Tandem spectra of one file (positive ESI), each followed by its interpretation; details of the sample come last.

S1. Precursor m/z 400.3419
MZ 60.0813 INT 10 = C3H10N+
MZ 80.9482 INT 6
MZ 85.0285 INT 100 = C4H5O2+
MZ 86.0319 INT 6
MZ 90.9770 INT 4
MZ 91.8901 INT 8
MZ 111.0441 INT 5 = C6H7O2+
MZ 128.9539 INT 12
MZ 129.0550 INT 5 = C6H9O3+
MZ 130.1466 INT 5
MZ 144.1026 INT 4 = C7H14NO2+
MZ 338.6566 INT 4
MZ 361.8577 INT 5
MZ 400.3422 INT 30 = precursor
Call: The ion is C23H46NO4+. This scan alone may not settle the call. Confidence 0.98. tR 322 s.

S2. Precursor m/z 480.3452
MZ 60.0813 INT 6 = C3H10N+
MZ 80.9480 INT 2
MZ 86.0965 INT 26 = C5H12N+
MZ 90.9766 INT 4
MZ 104.1071 INT 91 = C5H14NO+
MZ 105.1107 INT 3
MZ 125.0001 INT 15 = C2H6O4P+
MZ 181.0264 INT 10 = C5H10O5P+
MZ 184.0739 INT 16 = C5H15NO4P+
MZ 240.0997 INT 6 = C8H19NO5P+
MZ 308.2949 INT 100 = C20H38NO+ loss of C4H13O5P
MZ 309.2984 INT 28
MZ 339.2894 INT 5 = C21H39O3+ loss of C3H12NO3P
MZ 480.3447 INT 17 = precursor
Call: Likely formula C24H50NO6P ([M+H]+, ion C24H51NO6P+). Likely class: Glycerophospholipids. Confidence 0.89. tR 325 s.

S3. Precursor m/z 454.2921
MZ 89.0599 INT 8 = C4H9O2+
MZ 91.8887 INT 14
MZ 111.0764 INT 6
MZ 127.1209 INT 6
MZ 133.0861 INT 6 = C6H13O3+
MZ 172.1084 INT 6
MZ 206.1587 INT 7
MZ 233.2084 INT 6
MZ 234.2682 INT 6
MZ 252.3007 INT 6
MZ 275.0272 INT 6
MZ 282.2792 INT 100 = C18H36NO+ loss of C3H9O6P
MZ 283.2826 INT 17
MZ 374.1017 INT 7
Call: Likely the lipid LPE 16:0 (C21H44NO7P, [M+H]+). This scan alone may not settle the call. Confidence 0.75. tR 318 s.

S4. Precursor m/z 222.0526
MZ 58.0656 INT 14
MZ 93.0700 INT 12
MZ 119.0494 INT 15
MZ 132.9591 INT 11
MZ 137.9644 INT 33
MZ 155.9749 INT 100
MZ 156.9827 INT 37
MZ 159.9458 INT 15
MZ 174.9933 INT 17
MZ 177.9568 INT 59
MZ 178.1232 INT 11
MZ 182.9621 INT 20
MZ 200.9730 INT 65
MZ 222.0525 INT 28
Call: Fragments with one fitting formula: 58.0656 C3H8N+. tR 495 s.

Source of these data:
Organism: Mus musculus
Mass spectrometer: Q Exactive
Material: feces
Study: Mono-Colonized GF Reporter Mice
